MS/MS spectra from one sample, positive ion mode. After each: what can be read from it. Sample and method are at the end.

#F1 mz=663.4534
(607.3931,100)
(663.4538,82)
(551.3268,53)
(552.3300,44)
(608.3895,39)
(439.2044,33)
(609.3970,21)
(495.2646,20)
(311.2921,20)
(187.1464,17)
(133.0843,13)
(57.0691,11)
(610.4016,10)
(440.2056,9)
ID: Likely Tris(2,4-di-tert-butylphenyl)phosphate, CC(C)(C)c1ccc(OP(=O)(Oc2ccc(C(C)(C)C)cc2C(C)(C)C)Oc2ccc(C(C)(C)C)cc2C(C)(C)C)c(C(C)(C)C)c1 (C42H63O4P, [M+H]+). Estimated probability 0.85. Elutes at 11.7 min.
Candidates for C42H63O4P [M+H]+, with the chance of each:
  Tris(2,4-di-tert-butylphenyl)phosphate, CC(C)(C)c1ccc(OP(=O)(Oc2ccc(C(C)(C)C)cc2C(C)(C)C)Oc2ccc(C(C)(C)C)cc2C(C)(C)C)c(C(C)(C)C)c1 0.85
  not listed 0.15

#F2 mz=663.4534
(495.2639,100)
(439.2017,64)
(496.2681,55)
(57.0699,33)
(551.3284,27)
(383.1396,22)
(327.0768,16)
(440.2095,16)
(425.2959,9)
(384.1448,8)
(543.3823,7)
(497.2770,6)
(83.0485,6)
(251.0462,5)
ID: [M+H]+ of C42H63O4P; best candidate, uncertain: Tris(2,4-di-tert-butylphenyl)phosphate, CC(C)(C)c1ccc(OP(=O)(Oc2ccc(C(C)(C)C)cc2C(C)(C)C)Oc2ccc(C(C)(C)C)cc2C(C)(C)C)c(C(C)(C)C)c1. Likely class: Organic phosphoric acids and derivatives. Estimated probability 0.58. Elutes at 11.8 min.
Candidates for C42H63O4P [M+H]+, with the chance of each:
  Tris(2,4-di-tert-butylphenyl)phosphate, CC(C)(C)c1ccc(OP(=O)(Oc2ccc(C(C)(C)C)cc2C(C)(C)C)Oc2ccc(C(C)(C)C)cc2C(C)(C)C)c(C(C)(C)C)c1 0.58
  not listed 0.42

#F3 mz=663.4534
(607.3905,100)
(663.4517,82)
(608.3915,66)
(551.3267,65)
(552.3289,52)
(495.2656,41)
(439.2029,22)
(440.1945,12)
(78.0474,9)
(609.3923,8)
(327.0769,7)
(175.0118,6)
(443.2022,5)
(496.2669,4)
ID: Ion C42H64O4P+, likely [M+H]+ of C42H63O4P; structure open. This scan alone may not settle the call. Estimated probability 0.74. Elutes at 11.8 min.
Candidates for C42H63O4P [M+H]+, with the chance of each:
  Tris(2,4-di-tert-butylphenyl)phosphate, CC(C)(C)c1ccc(OP(=O)(Oc2ccc(C(C)(C)C)cc2C(C)(C)C)Oc2ccc(C(C)(C)C)cc2C(C)(C)C)c(C(C)(C)C)c1 0.08
  tris(2,6-ditert-butylphenyl) phosphate, CC(C)(C)c1cccc(C(C)(C)C)c1OP(=O)(Oc1c(C(C)(C)C)cccc1C(C)(C)C)Oc1c(C(C)(C)C)cccc1C(C)(C)C 0.03
  not listed 0.89

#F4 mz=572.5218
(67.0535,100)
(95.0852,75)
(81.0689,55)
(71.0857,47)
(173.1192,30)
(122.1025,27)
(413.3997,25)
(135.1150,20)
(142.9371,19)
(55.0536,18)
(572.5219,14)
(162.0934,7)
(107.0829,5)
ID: Fragments with one fitting formula: 95.0852 C7H11+, 71.0857 C5H11+, 67.0535 C5H7+, 55.0536 C4H7+. Elutes at 11.8 min.

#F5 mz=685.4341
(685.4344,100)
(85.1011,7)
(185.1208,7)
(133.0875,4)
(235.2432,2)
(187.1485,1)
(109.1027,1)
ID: Best ion formula, uncertain: C42H63NaO4P+. This ion alone may not settle the call. Elutes at 11.9 min.

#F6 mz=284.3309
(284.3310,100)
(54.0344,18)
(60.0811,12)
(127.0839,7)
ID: Ion formula C19H42N+; adduct and structure open. Elutes at 11.8 min.

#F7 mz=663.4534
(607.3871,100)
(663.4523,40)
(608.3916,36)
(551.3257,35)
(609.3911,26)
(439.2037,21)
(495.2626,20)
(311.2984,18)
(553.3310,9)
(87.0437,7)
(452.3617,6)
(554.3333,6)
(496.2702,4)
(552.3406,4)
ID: Ion formula C42H64O4P+; adduct and structure open. This scan alone may not settle the call. Elutes at 11.7 min.

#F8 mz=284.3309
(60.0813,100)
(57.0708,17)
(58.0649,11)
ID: [M]+ of C19H42N; probably cetrimonium, CCCCCCCCCCCCCCCC[N+](C)(C)C or a near isomer. Likely class: Organonitrogen compounds. Estimated probability 0.70. Elutes at 11.9 min.
Candidates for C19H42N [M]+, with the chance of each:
  cetrimonium, CCCCCCCCCCCCCCCC[N+](C)(C)C 0.48
  not listed 0.52

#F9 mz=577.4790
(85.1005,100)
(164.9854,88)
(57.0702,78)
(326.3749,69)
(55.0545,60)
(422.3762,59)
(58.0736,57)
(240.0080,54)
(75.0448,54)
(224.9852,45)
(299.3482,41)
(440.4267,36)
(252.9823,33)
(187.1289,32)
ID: Fragments with one fitting formula: 85.1005 C6H13+, 75.0448 C3H7O2+, 57.0702 C4H9+, 55.0545 C4H7+. Elutes at 11.8 min.

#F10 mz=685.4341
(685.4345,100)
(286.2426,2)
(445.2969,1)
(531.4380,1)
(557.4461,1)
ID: [M+Na]+ of C42H63O4P; best candidate, uncertain: Tris(2,4-di-tert-butylphenyl)phosphate, CC(C)(C)c1ccc(OP(=O)(Oc2ccc(C(C)(C)C)cc2C(C)(C)C)Oc2ccc(C(C)(C)C)cc2C(C)(C)C)c(C(C)(C)C)c1. This ion alone may not settle the call. Estimated probability 0.54. Elutes at 12.0 min.

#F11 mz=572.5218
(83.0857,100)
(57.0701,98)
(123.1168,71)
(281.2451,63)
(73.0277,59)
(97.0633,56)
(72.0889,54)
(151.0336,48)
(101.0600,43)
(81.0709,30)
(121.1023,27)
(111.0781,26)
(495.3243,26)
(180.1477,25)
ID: Tentative formulas, best first: C34H70NO5+, score 0.16. Fragments with one fitting formula: 123.1168 C9H15+, 101.0600 C5H9O2+, 83.0857 C6H11+, 73.0277 C3H5O2+, 57.0701 C4H9+. Elutes at 11.8 min.

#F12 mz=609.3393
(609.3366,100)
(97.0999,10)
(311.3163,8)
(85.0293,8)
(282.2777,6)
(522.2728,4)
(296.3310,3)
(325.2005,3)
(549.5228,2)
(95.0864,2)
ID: Best ion formula, uncertain: C34H50NaO8+. This scan alone may not settle the call. Elutes at 11.8 min.

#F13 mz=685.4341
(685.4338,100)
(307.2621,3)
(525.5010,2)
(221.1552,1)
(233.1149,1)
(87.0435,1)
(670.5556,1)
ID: Best ion formula, uncertain: C42H63NaO4P+. This ion alone may not settle the call. Elutes at 11.9 min.

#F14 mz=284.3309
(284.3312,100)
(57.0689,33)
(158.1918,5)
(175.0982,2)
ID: Best ion formula, uncertain: C19H42N+. Likely class: Organonitrogen compounds. Estimated probability 0.88. Elutes at 11.9 min.

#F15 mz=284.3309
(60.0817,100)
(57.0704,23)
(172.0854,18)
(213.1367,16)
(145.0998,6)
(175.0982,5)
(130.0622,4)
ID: [M]+ of C19H42N; probably cetrimonium, CCCCCCCCCCCCCCCC[N+](C)(C)C or a near isomer. Likely class: Organonitrogen compounds. Estimated probability 0.72. Elutes at 11.7 min.
Candidates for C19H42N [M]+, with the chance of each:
  cetrimonium, CCCCCCCCCCCCCCCC[N+](C)(C)C 0.72
  not listed 0.28

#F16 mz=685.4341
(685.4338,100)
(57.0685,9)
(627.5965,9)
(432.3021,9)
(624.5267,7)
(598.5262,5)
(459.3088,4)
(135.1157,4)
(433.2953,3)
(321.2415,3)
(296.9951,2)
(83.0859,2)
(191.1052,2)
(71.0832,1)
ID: Ion formula C42H63NaO4P+; adduct and structure open. This ion alone may not settle the call. Elutes at 11.9 min.

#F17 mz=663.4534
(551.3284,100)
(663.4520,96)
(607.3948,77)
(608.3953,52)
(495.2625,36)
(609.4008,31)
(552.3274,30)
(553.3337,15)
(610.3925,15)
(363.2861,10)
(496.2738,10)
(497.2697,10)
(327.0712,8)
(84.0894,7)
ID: Ion formula C42H64O4P+; adduct and structure open. This scan alone may not settle the call. Elutes at 11.8 min.

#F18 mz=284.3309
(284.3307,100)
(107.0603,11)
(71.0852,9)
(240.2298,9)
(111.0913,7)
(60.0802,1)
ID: Best ion formula, uncertain: C19H42N+. Elutes at 11.9 min.

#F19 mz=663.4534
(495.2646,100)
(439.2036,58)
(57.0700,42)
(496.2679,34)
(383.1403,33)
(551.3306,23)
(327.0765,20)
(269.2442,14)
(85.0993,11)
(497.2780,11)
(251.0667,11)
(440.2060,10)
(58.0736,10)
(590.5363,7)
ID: [M+H]+ of C42H63O4P; best candidate, uncertain: Tris(2,4-di-tert-butylphenyl)phosphate, CC(C)(C)c1ccc(OP(=O)(Oc2ccc(C(C)(C)C)cc2C(C)(C)C)Oc2ccc(C(C)(C)C)cc2C(C)(C)C)c(C(C)(C)C)c1. Likely class: Organic phosphoric acids and derivatives. Estimated probability 0.57. Elutes at 11.8 min.
Candidates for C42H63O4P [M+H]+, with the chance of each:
  Tris(2,4-di-tert-butylphenyl)phosphate, CC(C)(C)c1ccc(OP(=O)(Oc2ccc(C(C)(C)C)cc2C(C)(C)C)Oc2ccc(C(C)(C)C)cc2C(C)(C)C)c(C(C)(C)C)c1 0.57
  not listed 0.43

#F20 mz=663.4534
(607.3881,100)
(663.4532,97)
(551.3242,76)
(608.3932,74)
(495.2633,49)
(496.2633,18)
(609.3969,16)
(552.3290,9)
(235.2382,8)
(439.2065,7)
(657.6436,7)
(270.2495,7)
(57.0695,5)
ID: Ion formula C42H64O4P+; adduct and structure open. This scan alone may not settle the call. Elutes at 11.9 min.

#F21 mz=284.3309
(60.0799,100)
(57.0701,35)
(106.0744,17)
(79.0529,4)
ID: Ion C19H42N+, likely [M]+ of C19H42N; structure open. Estimated probability 0.85. Elutes at 11.8 min.
Candidates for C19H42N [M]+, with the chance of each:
  cetrimonium, CCCCCCCCCCCCCCCC[N+](C)(C)C 0.30
  trimethyl(4,8,12-trimethyltridecyl)azanium, CC(C)CCCC(C)CCCC(C)CCC[N+](C)(C)C 0.06
  not listed 0.64

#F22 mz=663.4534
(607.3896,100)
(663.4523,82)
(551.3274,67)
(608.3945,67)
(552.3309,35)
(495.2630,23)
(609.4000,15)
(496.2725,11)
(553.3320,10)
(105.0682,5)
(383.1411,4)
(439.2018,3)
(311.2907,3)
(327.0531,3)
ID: Ion C42H64O4P+, likely [M+H]+ of C42H63O4P; structure open. This scan alone may not settle the call. Estimated probability 0.81. Elutes at 11.9 min.
Candidates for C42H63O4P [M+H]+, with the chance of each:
  Tris(2,4-di-tert-butylphenyl)phosphate, CC(C)(C)c1ccc(OP(=O)(Oc2ccc(C(C)(C)C)cc2C(C)(C)C)Oc2ccc(C(C)(C)C)cc2C(C)(C)C)c(C(C)(C)C)c1 0.28
  CC(C)(C)c1cc(OP(=O)(Oc2ccc(C(C)(C)C)cc2C(C)(C)C)Oc2ccc(C(C)(C)C)cc2C(C)(C)C)cc(C(C)(C)C)c1 0.03
  not listed 0.69

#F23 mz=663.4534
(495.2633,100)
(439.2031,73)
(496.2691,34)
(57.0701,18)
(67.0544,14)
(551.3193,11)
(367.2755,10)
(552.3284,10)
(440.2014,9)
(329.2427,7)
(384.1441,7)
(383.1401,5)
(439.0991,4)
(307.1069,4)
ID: Fragments with one fitting formula: 67.0544 C5H7+, 57.0701 C4H9+. Elutes at 11.7 min.

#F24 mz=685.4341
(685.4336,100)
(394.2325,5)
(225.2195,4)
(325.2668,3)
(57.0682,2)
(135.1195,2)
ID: Ion formula C42H63NaO4P+; adduct and structure open. This ion alone may not settle the call. Elutes at 12.0 min.

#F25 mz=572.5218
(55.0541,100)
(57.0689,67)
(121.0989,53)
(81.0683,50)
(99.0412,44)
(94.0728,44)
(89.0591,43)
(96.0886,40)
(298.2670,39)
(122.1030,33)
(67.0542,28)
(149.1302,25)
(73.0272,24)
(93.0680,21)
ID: Fragments with one fitting formula: 89.0591 C4H9O2+, 67.0542 C5H7+, 55.0541 C4H7+. Often a marker: 89.0591 (polyethylene glycol unit); isomers are possible. Elutes at 11.8 min.

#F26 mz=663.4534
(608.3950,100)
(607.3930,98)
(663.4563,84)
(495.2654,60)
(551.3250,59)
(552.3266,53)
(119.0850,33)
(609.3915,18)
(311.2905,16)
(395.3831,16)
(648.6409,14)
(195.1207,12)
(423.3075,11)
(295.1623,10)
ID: Ion C42H64O4P+, likely [M+H]+ of C42H63O4P; structure open. This scan alone may not settle the call. Estimated probability 0.71. Elutes at 11.7 min.
Candidates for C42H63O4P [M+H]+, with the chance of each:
  Tris(2,4-di-tert-butylphenyl)phosphate, CC(C)(C)c1ccc(OP(=O)(Oc2ccc(C(C)(C)C)cc2C(C)(C)C)Oc2ccc(C(C)(C)C)cc2C(C)(C)C)c(C(C)(C)C)c1 0.07
  tris(2,6-ditert-butylphenyl) phosphate, CC(C)(C)c1cccc(C(C)(C)C)c1OP(=O)(Oc1c(C(C)(C)C)cccc1C(C)(C)C)Oc1c(C(C)(C)C)cccc1C(C)(C)C 0.03
  not listed 0.90

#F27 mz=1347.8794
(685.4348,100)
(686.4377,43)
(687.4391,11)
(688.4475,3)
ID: Ion formula C84H126NaO8P2+; adduct and structure open. This ion alone may not settle the call. Much of the strong signal is not assigned to this ion. Elutes at 12.0 min.

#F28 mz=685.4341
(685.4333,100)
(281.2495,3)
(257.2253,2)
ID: Ion formula C42H63NaO4P+; adduct and structure open. This ion alone may not settle the call. Elutes at 12.0 min.

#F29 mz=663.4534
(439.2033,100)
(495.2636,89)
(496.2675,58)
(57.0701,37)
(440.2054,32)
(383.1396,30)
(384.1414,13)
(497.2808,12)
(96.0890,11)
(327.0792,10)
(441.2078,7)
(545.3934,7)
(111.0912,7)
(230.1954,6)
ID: Fragments with one fitting formula: 111.0912 C6H11N2+, 57.0701 C4H9+. Elutes at 11.8 min.

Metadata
Mass spectrometer: 6545 Q-TOF LC/MS
Sample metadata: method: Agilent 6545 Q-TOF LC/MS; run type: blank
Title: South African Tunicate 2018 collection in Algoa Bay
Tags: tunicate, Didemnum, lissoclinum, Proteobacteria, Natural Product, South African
